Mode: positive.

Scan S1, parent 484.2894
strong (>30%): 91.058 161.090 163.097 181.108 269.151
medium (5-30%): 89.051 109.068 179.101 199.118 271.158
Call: Tentative composition C25H42NO8+. A better scan would help confirm this. Some main peaks are unassigned, so the spectrum may be mixed. tR 438 s.

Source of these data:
Source given for the study: environmental samples
MS platform: Q Exactive
Study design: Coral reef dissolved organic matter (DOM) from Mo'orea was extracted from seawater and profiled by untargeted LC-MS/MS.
Material: seawater DOM (PPL extract)
Method: Q Exactive LC-MS/MS, PPL extract
Setting: coral reef, Mo'orea
Data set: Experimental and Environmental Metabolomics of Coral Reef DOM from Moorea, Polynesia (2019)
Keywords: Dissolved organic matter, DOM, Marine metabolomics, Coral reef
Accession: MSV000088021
